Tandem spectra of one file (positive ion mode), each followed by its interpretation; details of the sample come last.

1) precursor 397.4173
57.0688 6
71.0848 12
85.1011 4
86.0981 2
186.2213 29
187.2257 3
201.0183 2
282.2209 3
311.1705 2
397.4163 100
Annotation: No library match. Candidate ion formulas, none certain: C25H53N2O+ (score 0.24, explains 43%). Retention 17.5 min.

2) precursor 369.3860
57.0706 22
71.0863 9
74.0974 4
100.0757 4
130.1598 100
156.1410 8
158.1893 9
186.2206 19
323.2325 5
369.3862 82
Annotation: Ion C23H49N2O+, likely [M+H]+ of C23H48N2O; structure open. Retention 17.6 min.
Structure candidates for C23H48N2O [M+H]+, most likely first: CCCCCCCCCCCCCCNC(=O)N(CCCC)CCCC (in silico) 14%; something else 86%
Peak assignments: 369.3862 = precursor; 186.2206 = C12H28N+; 158.1893 = C10H24N+; 130.1598 = C8H20N+; 100.0757 = C5H10NO+; 71.0863 = C5H11+; 57.0706 = C4H9+

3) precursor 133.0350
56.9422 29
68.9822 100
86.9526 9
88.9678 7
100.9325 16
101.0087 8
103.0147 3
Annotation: Probably not a sample metabolite as such: magnesium adduct ion, MgC3H9O4+. Retention 18.1 min.

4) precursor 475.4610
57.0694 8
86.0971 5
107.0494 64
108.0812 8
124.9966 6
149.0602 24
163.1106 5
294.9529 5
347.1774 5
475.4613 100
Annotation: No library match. No formula scored well. Retention 18.0 min.

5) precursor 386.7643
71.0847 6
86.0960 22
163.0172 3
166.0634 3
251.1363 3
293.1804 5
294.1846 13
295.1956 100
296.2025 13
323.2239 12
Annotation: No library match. No formula scored well. Retention 17.7 min.

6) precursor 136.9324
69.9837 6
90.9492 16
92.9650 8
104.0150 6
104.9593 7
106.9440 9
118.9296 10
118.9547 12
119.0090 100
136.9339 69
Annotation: Reads as inorganic or metal-containing ion. Retention 18.6 min.

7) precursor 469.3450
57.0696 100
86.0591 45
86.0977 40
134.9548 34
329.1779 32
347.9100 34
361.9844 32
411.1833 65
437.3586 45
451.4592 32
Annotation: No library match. No formula scored well. Retention 18.0 min.

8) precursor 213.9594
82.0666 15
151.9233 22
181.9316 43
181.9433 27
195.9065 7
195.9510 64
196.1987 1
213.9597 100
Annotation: Reads as inorganic or metal-containing ion. Retention 18.5 min.

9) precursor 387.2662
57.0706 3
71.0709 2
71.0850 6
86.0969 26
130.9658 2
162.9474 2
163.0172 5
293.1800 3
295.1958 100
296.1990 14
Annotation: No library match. No formula scored well. Retention 17.9 min.

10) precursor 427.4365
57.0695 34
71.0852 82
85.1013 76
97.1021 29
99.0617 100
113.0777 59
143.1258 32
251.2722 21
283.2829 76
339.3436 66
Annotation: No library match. No formula scored well. Retention 17.7 min.

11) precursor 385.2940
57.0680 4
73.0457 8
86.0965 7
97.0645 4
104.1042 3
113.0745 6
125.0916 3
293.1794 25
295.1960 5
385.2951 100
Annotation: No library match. No formula scored well. Retention 17.3 min.

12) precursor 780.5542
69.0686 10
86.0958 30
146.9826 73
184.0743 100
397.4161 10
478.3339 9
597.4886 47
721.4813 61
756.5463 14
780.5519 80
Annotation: Probably PC 36:5, C44H78NO8P, as [M+H]+. Retention 17.6 min.
Peak assignments: 780.5519 = precursor; 721.4813 = C41H70O8P+ (loss of C3H9N); 146.9826 = C4H4O4P+; 86.0958 = C5H12N+; 69.0686 = C5H9+

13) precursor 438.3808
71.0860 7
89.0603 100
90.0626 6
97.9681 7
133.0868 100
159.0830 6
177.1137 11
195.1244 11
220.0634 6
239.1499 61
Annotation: Ion C23H52NO6+, likely [M+NH4]+ of C23H48O6; structure open. Likely class: Organooxygen compounds. Retention 17.8 min.
Structure candidates for C23H48O6 [M+NH4]+, most likely first: 2-[2-[2-[2-(2-tridecoxyethoxy)ethoxy]ethoxy]ethoxy]ethanol, CCCCCCCCCCCCCOCCOCCOCCOCCOCCO 13%; CCCCCCCCCCCC(C)OCCOCCOCCOCCOCCO (in silico) 8%; CCCCCCCC(CCCCC)OCCOCCOCCOCCOCCO 3%; something else 76%
Peak assignments: 239.1499 = C10H23O6+; 195.1244 = C8H19O5+; 71.0860 = C5H11+

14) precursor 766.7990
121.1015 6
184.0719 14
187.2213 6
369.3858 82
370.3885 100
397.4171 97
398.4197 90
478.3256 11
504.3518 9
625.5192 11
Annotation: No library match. No formula scored well. Retention 17.8 min.

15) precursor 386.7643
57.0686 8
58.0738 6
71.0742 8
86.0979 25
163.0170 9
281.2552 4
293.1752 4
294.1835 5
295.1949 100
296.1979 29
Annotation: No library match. No formula scored well. Retention 17.2 min.

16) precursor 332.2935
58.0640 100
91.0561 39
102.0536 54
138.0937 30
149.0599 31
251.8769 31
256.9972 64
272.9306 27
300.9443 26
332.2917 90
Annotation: Ion formula probably C20H39NNaO+. This ion alone may not settle the call. Some main peaks are unassigned, so the spectrum may be mixed. Retention 18.0 min.

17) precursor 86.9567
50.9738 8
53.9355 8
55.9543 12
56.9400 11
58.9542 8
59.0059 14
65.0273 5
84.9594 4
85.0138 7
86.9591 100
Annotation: Reads as inorganic or metal-containing ion. A better scan would help confirm this. Retention 18.5 min.

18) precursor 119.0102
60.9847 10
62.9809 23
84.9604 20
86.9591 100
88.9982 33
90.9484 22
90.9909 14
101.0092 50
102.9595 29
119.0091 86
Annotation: Reads as inorganic or metal-containing ion. Retention 18.6 min.

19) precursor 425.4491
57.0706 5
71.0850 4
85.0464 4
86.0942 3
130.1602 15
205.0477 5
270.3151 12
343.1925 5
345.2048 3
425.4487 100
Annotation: Ion formula probably C27H57N2O+. A better scan would help confirm this. Retention 17.8 min.

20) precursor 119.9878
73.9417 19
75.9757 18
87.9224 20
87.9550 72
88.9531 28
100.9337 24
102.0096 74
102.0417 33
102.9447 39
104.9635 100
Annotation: Reads as inorganic or metal-containing ion. A better scan would help confirm this. Retention 18.4 min.

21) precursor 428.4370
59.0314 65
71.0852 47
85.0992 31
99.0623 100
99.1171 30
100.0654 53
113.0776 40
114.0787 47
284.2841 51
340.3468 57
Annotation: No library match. No formula scored well. Retention 17.4 min.

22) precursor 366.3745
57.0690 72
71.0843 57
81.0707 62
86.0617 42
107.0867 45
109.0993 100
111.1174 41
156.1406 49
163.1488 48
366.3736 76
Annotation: Ion formula probably C24H48NO+. Retention 17.9 min.
Peak assignments: 366.3736 = precursor; 163.1488 = C12H19+; 111.1174 = C8H15+; 107.0867 = C8H11+; 86.0617 = C4H8NO+; 81.0707 = C6H9+; 71.0843 = C5H11+; 57.0690 = C4H9+

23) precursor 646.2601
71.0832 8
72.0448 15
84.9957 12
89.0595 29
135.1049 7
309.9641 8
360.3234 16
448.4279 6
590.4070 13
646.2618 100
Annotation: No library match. No formula scored well. Retention 17.2 min.

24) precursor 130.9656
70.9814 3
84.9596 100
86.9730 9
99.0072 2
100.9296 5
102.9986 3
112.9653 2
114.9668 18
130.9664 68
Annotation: Reads as inorganic or metal-containing ion. A better scan would help confirm this. Retention 18.0 min.

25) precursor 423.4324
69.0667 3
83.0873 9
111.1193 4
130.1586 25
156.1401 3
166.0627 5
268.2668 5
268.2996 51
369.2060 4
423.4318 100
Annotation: Ion C27H55N2O+, likely [M+H]+ of C27H54N2O; structure open. A better scan would help confirm this. Retention 17.7 min.
Structure candidates for C27H54N2O [M+H]+, most likely first: CCCCCCCCC=CCCCCCCCCNC(=O)NCCCCCCCC (in silico) 19%; something else 81%
Peak assignments: 423.4318 = precursor; 268.2996 = C18H38N+; 130.1586 = C8H20N+

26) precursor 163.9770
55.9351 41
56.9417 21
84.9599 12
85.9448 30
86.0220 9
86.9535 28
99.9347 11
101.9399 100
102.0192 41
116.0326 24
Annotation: Reads as inorganic or metal-containing ion. Retention 18.2 min.

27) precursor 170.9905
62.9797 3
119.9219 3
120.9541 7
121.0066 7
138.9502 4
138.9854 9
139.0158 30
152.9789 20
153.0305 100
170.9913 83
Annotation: Probably not a sample metabolite as such: calcium adduct ion, CaC4H7N2OS+. Retention 18.4 min.

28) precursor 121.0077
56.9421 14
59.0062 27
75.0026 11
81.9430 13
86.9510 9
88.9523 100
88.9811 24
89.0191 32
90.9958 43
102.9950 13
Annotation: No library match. No formula scored well. Losses from the precursor: CH2O to 90.9958, CH4O to 88.9811, CH2O2 to 75.0026. Retention 18.4 min.

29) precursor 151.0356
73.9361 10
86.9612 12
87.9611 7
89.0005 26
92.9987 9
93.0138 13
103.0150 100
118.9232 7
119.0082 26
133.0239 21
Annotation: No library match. Candidate ion formulas, none certain: C3H7N2O5+ (score 0.41, explains 30%). Losses from the precursor: H2O to 133.0239, CH4O to 119.0082. Retention 18.7 min.

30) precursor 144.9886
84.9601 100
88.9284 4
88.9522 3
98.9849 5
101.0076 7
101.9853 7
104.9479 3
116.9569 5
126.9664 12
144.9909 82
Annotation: Reads as inorganic or metal-containing ion. Retention 18.6 min.

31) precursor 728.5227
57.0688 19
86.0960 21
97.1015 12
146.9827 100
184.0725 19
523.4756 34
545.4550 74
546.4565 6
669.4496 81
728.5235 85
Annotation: Ion C38H76NNaO8P+, likely [M+Na]+ of C38H76NO8P; structure open. Retention 17.3 min.
Peak assignments: 728.5235 = precursor; 669.4496 = C35H67NaO8P+ (loss of C3H9N); 523.4756 = C33H63O4+; 97.1015 = C7H13+; 86.0960 = C5H12N+; 57.0688 = C4H9+

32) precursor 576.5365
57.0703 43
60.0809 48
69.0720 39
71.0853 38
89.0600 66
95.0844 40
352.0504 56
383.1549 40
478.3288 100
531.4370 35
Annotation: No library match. No formula scored well. Retention 18.0 min.

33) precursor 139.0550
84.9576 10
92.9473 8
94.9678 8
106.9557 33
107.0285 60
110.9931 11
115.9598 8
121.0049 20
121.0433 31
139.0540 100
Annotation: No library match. No formula scored well. Losses from the precursor: H2O to 121.0433, CH4O to 107.0285. Retention 18.4 min.

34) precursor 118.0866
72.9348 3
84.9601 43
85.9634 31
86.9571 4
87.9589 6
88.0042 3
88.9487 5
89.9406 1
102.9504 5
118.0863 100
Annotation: Reads as inorganic or metal-containing ion. Retention 18.2 min.

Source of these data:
Acquired on: 6545 Q-TOF LC/MS
Run type: blank
Data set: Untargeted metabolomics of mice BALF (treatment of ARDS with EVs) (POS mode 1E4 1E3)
